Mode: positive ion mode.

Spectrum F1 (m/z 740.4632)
strong (>30%): 89.0596 [C4H9O2+] 133.0858 [C6H13O3+]
medium (5-30%): 87.0439 [C4H7O2+] 177.1121 [C8H17O4+]
weak (<5%): 90.0630 100.9612 107.0702 131.0702 175.0961 [C8H15O4+] 221.1369 283.1737 723.4332
Result: [M+NH4]+ of C32H66O17, probably HO-PEG16-OH, OCCOCCOCCOCCOCCOCCOCCOCCOCCOCCOCCOCCOCCOCCOCCOCCO. Class: Organooxygen compounds. Confidence 0.84. Retention 3.5 min.
Candidates for C32H66O17 [M+NH4]+, with the chance of each: HO-PEG16-OH, OCCOCCOCCOCCOCCOCCOCCOCCOCCOCCOCCOCCOCCOCCOCCOCCO: 84% | not listed: 16%

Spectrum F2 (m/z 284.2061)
strong (>30%): 89.0596 [C4H9O2+] 133.0858 [C6H13O3+] 156.0112 239.1488 [C10H23O6+]
medium (5-30%): 73.0283 [C3H5O2+] 81.0698 [C6H9+] 95.0854 [C7H11+] 108.0442 109.1010 [C8H13+] 253.0853 261.0904
weak (<5%): 57.0701 67.0542 68.0499 69.0336 69.0698 71.0856 83.0856 85.0648 92.0494 97.0646 [C6H9O+] 97.1008 99.0441 107.0856 111.1163 121.1010 125.0599 134.0893 135.1170 149.1321 177.1123 201.8322 225.0900 243.0789 249.1842 265.1420
Result: Best ion formula, uncertain: C12H30NO6+. Confidence 0.86. Retention 3.7 min.

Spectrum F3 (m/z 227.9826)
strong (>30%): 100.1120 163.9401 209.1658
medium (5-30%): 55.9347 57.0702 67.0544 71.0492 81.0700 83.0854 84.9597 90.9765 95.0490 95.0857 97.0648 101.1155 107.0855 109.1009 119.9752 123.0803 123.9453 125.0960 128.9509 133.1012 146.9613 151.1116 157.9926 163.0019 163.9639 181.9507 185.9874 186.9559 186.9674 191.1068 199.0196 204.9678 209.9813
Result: Reads as iron adduct ion (FeC6H8N2O4+). Confidence 0.81. Retention 3.6 min.

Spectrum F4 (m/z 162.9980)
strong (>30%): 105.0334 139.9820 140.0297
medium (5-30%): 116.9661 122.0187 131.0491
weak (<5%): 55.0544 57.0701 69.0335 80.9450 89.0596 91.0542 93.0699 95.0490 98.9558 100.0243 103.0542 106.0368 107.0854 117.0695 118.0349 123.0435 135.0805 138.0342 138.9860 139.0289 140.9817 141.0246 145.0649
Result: Likely inorganic or metal-containing ion. This scan alone may not settle the call. Confidence 0.78. Retention 3.6 min.

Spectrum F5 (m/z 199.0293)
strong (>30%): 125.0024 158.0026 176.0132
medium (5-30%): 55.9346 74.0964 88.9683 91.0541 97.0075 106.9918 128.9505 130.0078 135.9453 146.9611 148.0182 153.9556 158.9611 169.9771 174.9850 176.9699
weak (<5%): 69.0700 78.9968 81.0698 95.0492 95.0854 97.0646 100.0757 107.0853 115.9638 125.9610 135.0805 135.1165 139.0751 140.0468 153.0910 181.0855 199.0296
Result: Likely inorganic or metal-containing ion. This scan alone may not settle the call. Confidence 0.78. Retention 3.8 min.

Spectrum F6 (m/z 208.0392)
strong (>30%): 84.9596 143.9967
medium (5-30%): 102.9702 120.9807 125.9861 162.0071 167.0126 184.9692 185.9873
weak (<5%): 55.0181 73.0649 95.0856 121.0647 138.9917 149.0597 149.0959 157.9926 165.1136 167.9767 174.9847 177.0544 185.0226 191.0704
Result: Reads as calcium adduct ion (CaC7H10N3O2+). Confidence 0.63. Retention 3.6 min.

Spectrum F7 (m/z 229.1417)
strong (>30%): 229.1411 [C10H22NaO4+ precursor]
medium (5-30%): 67.0542 [C5H7+] 81.0698 [C6H9+] 95.0856 [C7H11+] 109.1012 [C8H13+] 147.1167
weak (<5%): 55.0546 [C4H7+] 57.0700 [C4H9+] 60.0445 69.0698 [C5H9+] 71.0492 [C4H7O+] 71.0857 [C5H11+] 83.0854 [C6H11+] 97.1009 [C7H13+] 99.0441 [C5H7O2+] 99.0804 [C6H11O+] 100.1121 107.0853 [C8H11+] 109.0649 [C7H9O+] 119.0855 [C9H11+] 123.0801 [C8H11O+] 127.0753 [C7H11O2+] 133.1011 [C10H13+] 141.0905 [C8H13O2+] 151.0754 155.1059 [C9H15O2+] 165.0910 165.1269 169.0859 173.1171 [C9H17O3+] 175.1484 181.9500 183.1008 193.0858 193.1215 211.0956
Result: Best ion formula, uncertain: C10H22NaO4+. The call may need more than this one scan. Confidence 0.61. Retention 3.5 min.

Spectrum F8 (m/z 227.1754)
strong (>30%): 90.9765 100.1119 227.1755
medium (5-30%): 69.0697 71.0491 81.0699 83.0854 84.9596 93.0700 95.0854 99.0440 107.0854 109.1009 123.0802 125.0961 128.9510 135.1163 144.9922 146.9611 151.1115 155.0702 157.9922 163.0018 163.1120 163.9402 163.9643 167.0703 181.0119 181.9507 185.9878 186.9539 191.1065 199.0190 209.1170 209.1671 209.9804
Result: Ion formula C12H23N2O2+; adduct and structure open. Retention 3.7 min.

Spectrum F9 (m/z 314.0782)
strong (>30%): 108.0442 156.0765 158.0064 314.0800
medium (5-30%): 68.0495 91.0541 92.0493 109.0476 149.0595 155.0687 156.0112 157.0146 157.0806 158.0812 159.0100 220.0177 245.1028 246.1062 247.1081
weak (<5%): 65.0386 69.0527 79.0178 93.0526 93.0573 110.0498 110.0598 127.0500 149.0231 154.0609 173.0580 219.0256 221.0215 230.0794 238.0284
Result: Fragments with one fitting formula: 158.0812 C7H12NO3+, 156.0765 C6H10N3O2+, 108.0442 C6H6NO+, 92.0493 C6H6N+, 91.0541 C7H7+, 68.0495 C4H6N+. No confident formula. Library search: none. Retention 3.8 min.

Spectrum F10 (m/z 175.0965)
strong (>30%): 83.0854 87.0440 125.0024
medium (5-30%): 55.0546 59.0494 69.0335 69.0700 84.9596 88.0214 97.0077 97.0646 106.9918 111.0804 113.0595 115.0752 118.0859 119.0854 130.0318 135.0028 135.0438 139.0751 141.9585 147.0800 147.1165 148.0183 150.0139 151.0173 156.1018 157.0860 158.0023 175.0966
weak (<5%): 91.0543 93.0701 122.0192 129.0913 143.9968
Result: Best ion formula, uncertain: C8H15O4+. Retention 3.7 min.

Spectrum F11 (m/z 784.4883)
strong (>30%): 89.0596 [C4H9O2+] 133.0857 [C6H13O3+]
medium (5-30%): 87.0439 [C4H7O2+] 177.1121 [C8H17O4+]
weak (<5%): 131.0697 196.8650 203.8417 289.8746 376.1772 427.0394
Result: [M+NH4]+ of C34H70O18, probably HO-PEG17-OH, OCCOCCOCCOCCOCCOCCOCCOCCOCCOCCOCCOCCOCCOCCOCCOCCOCCO. Confidence 0.87. Retention 3.6 min.
Candidates for C34H70O18 [M+NH4]+, with the chance of each: HO-PEG17-OH, OCCOCCOCCOCCOCCOCCOCCOCCOCCOCCOCCOCCOCCOCCOCCOCCOCCO: 87% | not listed: 13%

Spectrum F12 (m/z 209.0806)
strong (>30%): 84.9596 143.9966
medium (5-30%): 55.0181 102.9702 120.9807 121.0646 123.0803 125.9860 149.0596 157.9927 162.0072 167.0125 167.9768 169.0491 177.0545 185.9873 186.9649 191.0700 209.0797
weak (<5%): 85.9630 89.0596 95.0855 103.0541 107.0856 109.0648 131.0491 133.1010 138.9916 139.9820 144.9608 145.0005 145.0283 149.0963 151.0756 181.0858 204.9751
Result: Ion formula C11H13O4+; adduct and structure open. This scan alone may not settle the call. Much of the strong signal is not assigned to this ion. Retention 3.8 min.

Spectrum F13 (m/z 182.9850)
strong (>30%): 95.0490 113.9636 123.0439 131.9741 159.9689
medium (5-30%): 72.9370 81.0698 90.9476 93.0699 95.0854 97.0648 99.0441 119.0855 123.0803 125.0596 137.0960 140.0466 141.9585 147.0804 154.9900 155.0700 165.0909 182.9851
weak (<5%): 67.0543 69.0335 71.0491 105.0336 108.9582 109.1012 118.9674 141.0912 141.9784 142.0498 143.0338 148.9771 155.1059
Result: Reads as iron adduct ion (FeC5H7N2O2+). Confidence 0.88. Retention 3.8 min.

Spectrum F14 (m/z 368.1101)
strong (>30%): 368.1098 [C18H19NNaO6+ precursor]
medium (5-30%): 350.0993 [C18H17NNaO5+]
weak (<5%): 340.0781 [C16H15NNaO6+] 351.1020
Result: Best ion formula, uncertain: C18H19NNaO6+. This scan alone may not settle the call. Confidence 0.77. Retention 3.6 min.

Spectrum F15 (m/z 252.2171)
strong (>30%): 59.0494 [C3H7O+] 80.9479
medium (5-30%): 57.0702 [C4H9+] 67.0543 [C5H7+] 69.0701 [C5H9+] 71.0490 [C4H7O+] 71.0855 [C5H11+] 81.0696 [C6H9+] 83.0852 [C6H11+] 87.0439 [C4H7O2+] 93.0698 [C7H9+] 95.0490 [C6H7O+] 95.0854 [C7H11+] 97.0647 [C6H9O+] 99.0438 [C5H7O2+] 101.0600 [C5H9O2+] 105.0337 105.0698 [C8H9+] 107.0852 [C8H11+] 109.0647 [C7H9O+] 109.1012 [C8H13+] 111.0800 [C7H11O+] 117.0909 [C6H13O2+] 119.0851 [C9H11+] 121.1009 [C9H13+] 123.0802 [C8H11O+] 125.0593 133.0860 [C6H13O3+] 133.1014 [C10H13+] 135.1164 [C10H15+] 151.0761 151.1120 169.1222 207.1382 209.1177 211.0943
Result: Best ion formula, uncertain: C12H30NO4+. Confidence 0.59. Retention 3.5 min.

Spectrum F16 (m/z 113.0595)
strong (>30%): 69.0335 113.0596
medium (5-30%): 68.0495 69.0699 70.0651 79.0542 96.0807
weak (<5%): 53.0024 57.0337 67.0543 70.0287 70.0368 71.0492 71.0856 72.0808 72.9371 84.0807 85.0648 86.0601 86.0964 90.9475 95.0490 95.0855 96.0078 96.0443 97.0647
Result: Fragments with one fitting formula: 79.0542 C6H7+, 70.0287 C3H4NO+, 69.0699 C5H9+, 69.0335 C4H5O+, 68.0495 C4H6N+, 67.0543 C5H7+. No confident formula. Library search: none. Retention 3.8 min.

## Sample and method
MS platform: Q Exactive
Run type: standard
Method: C18 positive ESI Q Exactive Plus
Project: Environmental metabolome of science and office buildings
